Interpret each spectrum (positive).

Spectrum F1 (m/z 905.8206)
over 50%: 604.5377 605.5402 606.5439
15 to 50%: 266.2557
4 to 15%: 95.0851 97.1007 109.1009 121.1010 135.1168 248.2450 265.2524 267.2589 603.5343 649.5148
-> Low-mass fragments fit 135.1168 C10H15+, 121.1010 C9H13+, 109.1009 C8H13+, 97.1007 C7H13+, 95.0851 C7H11+. Elutes at 4278 s.

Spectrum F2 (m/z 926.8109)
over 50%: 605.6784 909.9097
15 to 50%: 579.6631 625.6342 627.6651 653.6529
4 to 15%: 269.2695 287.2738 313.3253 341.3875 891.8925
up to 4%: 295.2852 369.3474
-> The ion is C59H108NO6+. This scan alone may not settle the call. Elutes at 4277 s.

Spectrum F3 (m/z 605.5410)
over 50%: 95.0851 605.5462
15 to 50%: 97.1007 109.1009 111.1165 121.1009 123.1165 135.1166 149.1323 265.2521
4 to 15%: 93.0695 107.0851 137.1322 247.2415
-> Candidate ion formulas, none certain: C34H73N2O6+ (score 0.29, explains 82%). Low-mass fragments fit 135.1166 C10H15+, 121.1009 C9H13+, 109.1009 C8H13+, 97.1007 C7H13+, 95.0851 C7H11+. Elutes at 4278 s.

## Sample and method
Sample origin: Homo sapiens
MS platform: LTQ Orbitrap Velos
Run details: treatment: MERS-CoV expressing RFP infection; method: lipidomics, positive mode; material: Calu-3 2B4 cells; time: 0 hours
Study: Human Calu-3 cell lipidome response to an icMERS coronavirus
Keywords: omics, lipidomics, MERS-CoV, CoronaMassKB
